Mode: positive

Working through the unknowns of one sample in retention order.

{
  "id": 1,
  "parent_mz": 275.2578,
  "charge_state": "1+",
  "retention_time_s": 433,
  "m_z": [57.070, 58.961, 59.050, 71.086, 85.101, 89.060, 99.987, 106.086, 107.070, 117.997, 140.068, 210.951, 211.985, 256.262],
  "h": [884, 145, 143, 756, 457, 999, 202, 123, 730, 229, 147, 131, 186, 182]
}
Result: [M+H]+ of C16H34O3; a weak lead is 2-(2-dodecoxyethoxy)ethanol, CCCCCCCCCCCCOCCOCCO or something close to it. Likely class: Organooxygen compounds.
Ranked candidates for C16H34O3 [M+H]+: 2-(2-dodecoxyethoxy)ethanol, CCCCCCCCCCCCOCCOCCO (0.68) | 3-dodecoxy-2-methoxypropan-1-ol, CCCCCCCCCCCCOCC(CO)OC (0.03) | something else (0.29)

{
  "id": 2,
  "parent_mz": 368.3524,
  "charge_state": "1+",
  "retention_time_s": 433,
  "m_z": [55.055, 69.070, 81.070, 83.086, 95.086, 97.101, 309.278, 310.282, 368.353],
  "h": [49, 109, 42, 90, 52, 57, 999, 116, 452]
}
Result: Mass differences fit C3H9N to 309.278. Peaks explained: 309.278 C20H37O2+, 97.101 C7H13+, 95.086 C7H11+, 83.086 C6H11+, 69.070 C5H9+, 55.055 C4H7+. A weak lead: FA 18:1 ester of choline, C23H46NO2, [M]+.

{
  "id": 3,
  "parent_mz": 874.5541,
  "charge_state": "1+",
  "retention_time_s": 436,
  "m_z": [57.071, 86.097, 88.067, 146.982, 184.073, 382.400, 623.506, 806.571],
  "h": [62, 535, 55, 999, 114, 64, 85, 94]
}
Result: Low-mass fragments fit 86.097 C5H12N+, 57.071 C4H9+. No confident formula. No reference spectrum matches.

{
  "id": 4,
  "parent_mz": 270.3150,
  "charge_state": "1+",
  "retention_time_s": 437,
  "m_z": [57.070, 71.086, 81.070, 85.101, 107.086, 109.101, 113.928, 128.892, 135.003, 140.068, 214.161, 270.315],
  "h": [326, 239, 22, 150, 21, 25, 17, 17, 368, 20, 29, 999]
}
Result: Assigned ions: 71.086 C5H11+, 57.070 C4H9+. Composition C18H40N+; not identified further. Likely class: Organonitrogen compounds.

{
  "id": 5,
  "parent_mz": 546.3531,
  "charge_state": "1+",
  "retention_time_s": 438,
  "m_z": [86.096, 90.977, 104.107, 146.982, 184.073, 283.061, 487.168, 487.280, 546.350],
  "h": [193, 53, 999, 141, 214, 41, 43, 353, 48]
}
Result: Mass differences fit C3H9N to 487.280. Ion C26H54NNaO7P+, likely [M+Na]+ of C26H54NO7P; structure open. Likely class: Glycerophospholipids.

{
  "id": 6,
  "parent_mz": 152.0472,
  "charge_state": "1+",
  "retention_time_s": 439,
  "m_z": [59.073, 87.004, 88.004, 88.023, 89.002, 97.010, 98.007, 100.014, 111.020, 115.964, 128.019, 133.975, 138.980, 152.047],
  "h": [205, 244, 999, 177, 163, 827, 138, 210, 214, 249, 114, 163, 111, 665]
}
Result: Tentative composition C6H11KNO+. This ion alone may not settle the call. Much of the strong signal is not assigned to this ion.

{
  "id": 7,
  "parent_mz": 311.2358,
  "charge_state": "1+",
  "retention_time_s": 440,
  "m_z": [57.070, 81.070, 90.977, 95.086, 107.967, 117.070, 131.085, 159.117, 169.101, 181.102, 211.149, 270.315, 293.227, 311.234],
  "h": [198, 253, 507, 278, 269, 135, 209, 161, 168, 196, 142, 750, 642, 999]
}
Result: Mass differences fit H2O to 293.227. Low-mass fragments fit 169.101 C13H13+, 159.117 C12H15+, 131.085 C10H11+, 117.070 C9H9+, 95.086 C7H11+, 81.070 C6H9+, 57.070 C4H9+. No confident formula. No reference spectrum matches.

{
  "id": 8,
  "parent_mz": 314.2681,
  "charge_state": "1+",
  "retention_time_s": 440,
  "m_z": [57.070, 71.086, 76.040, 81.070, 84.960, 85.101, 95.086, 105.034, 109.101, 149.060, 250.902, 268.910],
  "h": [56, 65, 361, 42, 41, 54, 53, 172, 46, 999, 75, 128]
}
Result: Assigned ions: 105.034 C7H5O+, 95.086 C7H11+, 85.101 C6H13+, 76.040 C2H6NO2+, 71.086 C5H11+, 57.070 C4H9+. Composition C18H36NO3+; not identified further.

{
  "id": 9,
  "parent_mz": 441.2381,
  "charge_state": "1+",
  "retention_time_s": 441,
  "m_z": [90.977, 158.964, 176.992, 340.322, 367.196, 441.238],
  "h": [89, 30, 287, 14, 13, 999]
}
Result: [M+Na]+ of C21H39O6P; a weak lead is CPA(18:1(9Z)/0:0), CCCCCCCCC=CCCCCCCCC(=O)OCC1COP(=O)(O)O1 or something close to it. This scan alone may not settle the call.
Ranked candidates for C21H39O6P [M+Na]+: CPA(18:1(9Z)/0:0), CCCCCCCCC=CCCCCCCCC(=O)OCC1COP(=O)(O)O1 (0.53) | something else (0.47)

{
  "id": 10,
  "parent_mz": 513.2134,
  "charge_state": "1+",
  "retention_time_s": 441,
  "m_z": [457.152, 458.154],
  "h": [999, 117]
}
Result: Mass differences fit C4H8 to 457.152. Tentative composition C23H40NaO7P2+. This ion alone may not settle the call.

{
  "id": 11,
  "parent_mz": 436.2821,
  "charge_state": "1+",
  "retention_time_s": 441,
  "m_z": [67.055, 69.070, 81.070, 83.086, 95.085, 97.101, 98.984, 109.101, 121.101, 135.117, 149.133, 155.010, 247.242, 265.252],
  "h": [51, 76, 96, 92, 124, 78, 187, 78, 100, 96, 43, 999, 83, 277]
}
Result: Tentative composition C21H43NO6P+. Likely class: Glycerophospholipids.

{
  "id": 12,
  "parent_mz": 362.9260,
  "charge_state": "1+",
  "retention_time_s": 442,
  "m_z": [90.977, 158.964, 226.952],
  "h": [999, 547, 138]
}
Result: Probably not a sample metabolite as such: salt cluster ion, C5H5O10Na6+.

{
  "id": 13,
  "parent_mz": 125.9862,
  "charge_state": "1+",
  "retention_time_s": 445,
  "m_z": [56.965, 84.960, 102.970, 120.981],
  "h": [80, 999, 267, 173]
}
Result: Probably not a sample metabolite as such: calcium adduct ion, CaC3H4NO2+.

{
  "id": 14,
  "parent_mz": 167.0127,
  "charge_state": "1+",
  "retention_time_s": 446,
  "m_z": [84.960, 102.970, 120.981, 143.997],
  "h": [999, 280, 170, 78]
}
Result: Reads as inorganic or metal-containing ion.

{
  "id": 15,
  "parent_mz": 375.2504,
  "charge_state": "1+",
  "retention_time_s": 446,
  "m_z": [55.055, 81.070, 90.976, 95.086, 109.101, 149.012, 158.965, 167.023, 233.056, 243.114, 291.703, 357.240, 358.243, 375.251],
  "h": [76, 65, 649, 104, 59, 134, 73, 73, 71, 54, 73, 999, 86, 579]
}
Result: Mass differences fit H2O to 357.240. Tentative composition C21H36NaO4+.
Ranked candidates for C21H36O4 [M+Na]+: CCCCCC(C)(O)C=CC1CCC(=O)C1CCCCCCC(=O)O (0.18) | something else (0.82)

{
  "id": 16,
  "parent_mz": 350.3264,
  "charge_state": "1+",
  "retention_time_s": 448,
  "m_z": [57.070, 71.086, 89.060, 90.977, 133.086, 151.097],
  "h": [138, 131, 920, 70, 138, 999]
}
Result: Main product ions: 151.097 C6H15O4+, 71.086 C5H11+, 57.070 C4H9+. [M+NH4]+ of C19H40O4; a weak lead is 2-[2-(2-tridecoxyethoxy)ethoxy]ethanol, CCCCCCCCCCCCCOCCOCCOCCO or something close to it. Likely class: Organooxygen compounds.
Ranked candidates for C19H40O4 [M+NH4]+: 2-[2-(2-tridecoxyethoxy)ethoxy]ethanol, CCCCCCCCCCCCCOCCOCCOCCO (0.39) | 2-[2-[2-(11-methyldodecoxy)ethoxy]ethoxy]ethanol, CC(C)CCCCCCCCCCOCCOCCOCCO (0.07) | something else (0.54)

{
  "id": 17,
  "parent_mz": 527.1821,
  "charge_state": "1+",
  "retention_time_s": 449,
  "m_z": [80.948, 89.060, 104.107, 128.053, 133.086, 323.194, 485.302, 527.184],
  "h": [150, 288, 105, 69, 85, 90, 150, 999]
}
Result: Tentative composition C30H32KO6+. This ion alone may not settle the call.

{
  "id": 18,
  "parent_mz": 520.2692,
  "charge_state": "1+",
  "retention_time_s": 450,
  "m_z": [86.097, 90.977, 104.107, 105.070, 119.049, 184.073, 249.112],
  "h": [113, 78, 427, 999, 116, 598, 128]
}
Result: Low-mass fragments fit 105.070 C8H9+, 104.107 C5H14NO+, 86.097 C5H12N+. Commonly read as 104.107 (choline), though other structures fit. No confident formula. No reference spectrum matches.

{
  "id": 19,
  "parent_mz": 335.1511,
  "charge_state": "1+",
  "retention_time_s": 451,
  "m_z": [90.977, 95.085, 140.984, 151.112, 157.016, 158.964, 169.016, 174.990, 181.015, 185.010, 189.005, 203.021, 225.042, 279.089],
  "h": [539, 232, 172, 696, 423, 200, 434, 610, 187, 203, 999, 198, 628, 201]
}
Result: Mass differences fit C4H8 to 279.089. Low-mass fragments fit 95.085 C7H11+. No confident formula. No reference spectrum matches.

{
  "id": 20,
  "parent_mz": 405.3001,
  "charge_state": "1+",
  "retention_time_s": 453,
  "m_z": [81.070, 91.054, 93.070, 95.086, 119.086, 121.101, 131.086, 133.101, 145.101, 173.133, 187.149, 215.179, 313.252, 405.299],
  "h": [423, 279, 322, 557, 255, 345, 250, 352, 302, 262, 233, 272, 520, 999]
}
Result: Ion C25H41O4+, likely [M+H]+ of C25H40O4; structure open. Likely class: Glycerolipids.

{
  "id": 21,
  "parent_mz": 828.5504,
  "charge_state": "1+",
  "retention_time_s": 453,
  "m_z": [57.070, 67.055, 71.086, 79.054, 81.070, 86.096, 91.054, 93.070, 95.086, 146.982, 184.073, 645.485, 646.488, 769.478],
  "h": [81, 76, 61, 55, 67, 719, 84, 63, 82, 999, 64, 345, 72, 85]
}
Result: Ion C46H80NNaO8P+, likely [M+Na]+ of C46H80NO8P; structure open.

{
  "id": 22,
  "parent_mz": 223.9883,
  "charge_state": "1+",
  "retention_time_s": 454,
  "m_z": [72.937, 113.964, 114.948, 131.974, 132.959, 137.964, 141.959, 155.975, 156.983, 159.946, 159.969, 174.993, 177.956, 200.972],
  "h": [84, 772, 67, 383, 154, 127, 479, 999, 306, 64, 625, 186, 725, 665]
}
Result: Reads as inorganic or metal-containing ion.

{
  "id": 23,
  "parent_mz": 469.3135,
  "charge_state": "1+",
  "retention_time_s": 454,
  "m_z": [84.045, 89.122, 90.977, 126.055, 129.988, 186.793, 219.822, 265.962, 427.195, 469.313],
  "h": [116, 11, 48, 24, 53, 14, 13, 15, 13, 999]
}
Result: Composition C24H46NaO7+; not identified further. This ion alone may not settle the call.

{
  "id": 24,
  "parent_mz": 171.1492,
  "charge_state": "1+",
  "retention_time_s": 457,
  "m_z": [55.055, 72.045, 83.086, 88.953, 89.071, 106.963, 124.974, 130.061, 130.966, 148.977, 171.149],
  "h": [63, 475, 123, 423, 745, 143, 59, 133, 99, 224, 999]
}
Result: Ion C9H19N2O+, likely [M+H]+ of C9H18N2O; structure open.
Ranked candidates for C9H18N2O [M+H]+: 3-Cyclohexyl-1,1-dimethylurea, CN(C)C(=O)NC1CCCCC1 (0.32) | 1-Cyclohexyl-3-ethylurea, CCNC(=O)NC1CCCCC1 (0.04) | something else (0.64)

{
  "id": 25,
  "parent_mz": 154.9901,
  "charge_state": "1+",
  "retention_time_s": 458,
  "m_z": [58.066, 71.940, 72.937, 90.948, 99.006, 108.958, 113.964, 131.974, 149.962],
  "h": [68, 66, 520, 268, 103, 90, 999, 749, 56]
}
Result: Reads as inorganic or metal-containing ion.

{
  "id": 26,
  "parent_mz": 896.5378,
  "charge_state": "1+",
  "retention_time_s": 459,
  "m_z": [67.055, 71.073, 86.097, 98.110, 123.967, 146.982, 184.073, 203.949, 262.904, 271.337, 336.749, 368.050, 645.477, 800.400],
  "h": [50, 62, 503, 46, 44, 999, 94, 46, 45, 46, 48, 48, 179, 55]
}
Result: Low-mass fragments fit 86.097 C5H12N+, 67.055 C5H7+. No confident formula. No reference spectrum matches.

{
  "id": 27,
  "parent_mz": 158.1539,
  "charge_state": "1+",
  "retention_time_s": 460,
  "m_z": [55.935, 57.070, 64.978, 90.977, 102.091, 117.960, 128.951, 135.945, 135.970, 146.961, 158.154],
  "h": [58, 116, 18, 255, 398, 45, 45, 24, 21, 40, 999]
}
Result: Mass differences fit C4H8 to 102.091. Ion C9H20NO+, likely [M+H]+ of C9H19NO; structure open.
Ranked candidates for C9H19NO [M+H]+: 3-methyl-N-(2-methylpropyl)butanamide, CC(C)CNC(=O)CC(C)C (0.06) | N-(2-methylpropyl)pentanamide, CCCCC(=O)NCC(C)C (0.06) | N,N-dibutylformamide, CCCCN(C=O)CCCC (0.05) | something else (0.83)

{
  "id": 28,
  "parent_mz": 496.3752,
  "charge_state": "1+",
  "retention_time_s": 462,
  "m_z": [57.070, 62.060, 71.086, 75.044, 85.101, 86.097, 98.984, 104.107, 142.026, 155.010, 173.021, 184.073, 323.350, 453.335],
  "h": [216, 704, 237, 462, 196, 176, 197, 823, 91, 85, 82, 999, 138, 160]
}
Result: A weak lead: LPE O-20:0, C25H54NO6P, [M+H]+.

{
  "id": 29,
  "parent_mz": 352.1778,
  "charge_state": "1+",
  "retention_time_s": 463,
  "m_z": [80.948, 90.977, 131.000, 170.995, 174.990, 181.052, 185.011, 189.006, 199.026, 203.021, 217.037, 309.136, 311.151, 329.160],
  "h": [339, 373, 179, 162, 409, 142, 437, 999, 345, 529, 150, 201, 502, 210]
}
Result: Reads as metal adduct ion.
